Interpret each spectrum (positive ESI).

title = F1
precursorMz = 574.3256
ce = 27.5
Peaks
(55.0550, 80) [C4H7+]
(57.0343, 67) [C3H5O+]
(57.0708, 414) [C4H9+]
(67.0549, 145) [C5H7+]
(69.0706, 87) [C5H9+]
(71.0863, 334) [C5H11+]
(79.0548, 57) [C6H7+]
(81.0707, 235) [C6H9+]
(83.0862, 129) [C6H11+]
(85.1018, 191) [C6H13+]
(93.0706, 44) [C7H9+]
(95.0860, 327) [C7H11+]
(97.1015, 88) [C7H13+]
(109.1016, 137) [C8H13+]
(137.1328, 46) [C10H17+]
(239.2373, 414) [C16H31O+]
(247.0863, 64)
(257.2464, 67)
(313.2738, 1000) [C19H37O3+]
(331.2860, 96)
(435.2142, 70)
(539.2847, 88)
Assignment: A weak lead: SQMG 16:0, C25H48O11S, [M+NH4]+. Estimated probability 0.68.

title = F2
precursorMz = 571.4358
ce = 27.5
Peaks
(55.0551, 623) [C4H7+]
(67.0550, 851) [C5H7+]
(69.0705, 459) [C5H9+]
(79.0548, 525) [C6H7+]
(81.0705, 758) [C6H9+]
(83.0862, 404) [C6H11+]
(91.0548, 538) [C7H7+]
(93.0705, 539) [C7H9+]
(95.0861, 687) [C7H11+]
(97.1019, 421) [C7H13+]
(105.0703, 660) [C8H9+]
(107.0860, 391) [C8H11+]
(109.1013, 392) [C8H13+]
(117.0703, 365) [C9H9+]
(119.0860, 557) [C9H11+]
(131.0856, 419) [C10H11+]
(133.1015, 360) [C10H13+]
(145.1010, 393) [C11H13+]
(159.1172, 435) [C12H15+]
(385.3097, 1000)
(553.4258, 557) [C36H57O4+ (H2O lost)]
(571.4397, 373) [precursor]
Assignment: The ion is C36H59O5+. Estimated probability 0.96.

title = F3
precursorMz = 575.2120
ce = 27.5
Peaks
(85.0290, 66) [C4H5O2+]
(105.0703, 130) [C8H9+]
(123.0445, 41) [C7H7O2+]
(133.0649, 477) [C9H9O+]
(135.0441, 274) [C8H7O2+]
(147.0441, 59) [C9H7O2+]
(147.0804, 106) [C10H11O+]
(189.0910, 287) [C12H13O2+]
(207.1016, 1000) [C12H15O3+]
Assignment: Ion formula probably C29H35O12+. Estimated probability 0.76.

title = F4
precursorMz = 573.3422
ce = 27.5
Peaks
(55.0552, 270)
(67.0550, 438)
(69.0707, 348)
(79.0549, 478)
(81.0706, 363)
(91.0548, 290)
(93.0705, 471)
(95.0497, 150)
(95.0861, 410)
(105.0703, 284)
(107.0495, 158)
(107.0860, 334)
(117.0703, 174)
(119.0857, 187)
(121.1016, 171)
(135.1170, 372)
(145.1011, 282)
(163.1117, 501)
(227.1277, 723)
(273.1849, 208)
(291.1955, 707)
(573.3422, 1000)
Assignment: Formula candidates: C33H49O8+ (74% of fragment height). Top candidate: [M+H]+ of C33H48O8. If C33H49O8+: fragment formulas: 291.1955 C18H27O3+, 273.1849 C18H25O2+, 227.1277 C12H19O4+, 163.1117 C11H15O+, 145.1011 C11H13+, 135.1170 C10H15+, 121.1016 C9H13+, 119.0857 C9H11+, 117.0703 C9H9+, 107.0860 C8H11+, 107.0495 C7H7O+, 105.0703 C8H9+, 95.0861 C7H11+, 95.0497 C6H7O+, 93.0705 C7H9+, 91.0548 C7H7+, 81.0706 C6H9+, 79.0549 C6H7+, 69.0707 C5H9+, 67.0550 C5H7+, 55.0552 C4H7+. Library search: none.

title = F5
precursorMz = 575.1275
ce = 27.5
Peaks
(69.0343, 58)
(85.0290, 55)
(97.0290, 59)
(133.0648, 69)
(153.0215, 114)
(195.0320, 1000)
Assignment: Low-mass fragments fit 97.0290 C5H5O2+, 85.0290 C4H5O2+. Formula candidates: C27H24N2NaO11+ (91% of fragment height). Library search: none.

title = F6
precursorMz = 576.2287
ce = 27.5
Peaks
(55.0187, 117) [C3H3O+]
(72.0451, 219) [C3H6NO+]
(73.0291, 122) [C3H5O2+]
(81.0342, 178) [C5H5O+]
(90.0555, 333) [C3H8NO2+]
(95.0496, 105) [C6H7O+]
(97.0290, 113) [C5H5O2+]
(98.0241, 163) [C4H4NO2+]
(109.0288, 259) [C6H5O2+]
(116.0347, 223) [C4H6NO3+]
(123.0443, 154) [C7H7O2+]
(124.0759, 254) [C7H10NO+]
(127.0393, 213) [C6H7O3+]
(132.0655, 131) [C5H10NO3+]
(142.0865, 208) [C7H12NO2+]
(184.0969, 366) [C9H14NO3+]
(202.1074, 1000) [C9H16NO4+]
(220.1179, 228) [C9H18NO5+]
(230.1019, 165) [C10H16NO5+]
(262.1292, 184) [C11H20NO6+]
(328.1389, 543) [C15H22NO7+]
(364.1599, 144) [C15H26NO9+]
Assignment: Ion C25H38NO14+, likely [M+H]+ of C25H37NO14; structure open. Estimated probability 0.84.

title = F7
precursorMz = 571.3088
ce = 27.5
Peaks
(203.0524, 11) [C6H12NaO6+]
(203.0707, 8) [C12H11O3+]
(259.0799, 13) [C9H16NaO7+]
(409.2586, 18) [C23H37O6+]
(457.2039, 29)
(471.2178, 20)
(571.3088, 1000) [precursor]
Assignment: Ion C27H48NaO11+, likely [M+Na]+ of C27H48O11; structure open. Estimated probability 0.94.

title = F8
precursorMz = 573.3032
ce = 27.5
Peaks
(55.0550, 40) [C4H7+]
(57.0343, 44) [C3H5O+]
(57.0707, 292) [C4H9+]
(67.0551, 79) [C5H7+]
(69.0706, 72) [C5H9+]
(70.0582, 46)
(71.0863, 181) [C5H11+]
(81.0343, 41) [C5H5O+]
(81.0706, 108) [C6H9+]
(83.0861, 54) [C6H11+]
(85.1017, 110) [C6H13+]
(95.0861, 116) [C7H11+]
(98.9846, 311) [H4O4P+]
(109.1014, 63) [C8H13+]
(155.0104, 267) [C3H8O5P+]
(313.2736, 1000) [C19H37O3+]
(393.2382, 41)
Assignment: Likely the lipid LPI 16:0 (C25H49O12P, [M+H]+). Estimated probability 0.78.

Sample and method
Organism listed for the study: Artocarpus heterophyllus
Instrument: Q Exactive
Data set: Reference metabolome of Artocarpus heterophyllus, several tissues, redundant spectra removed
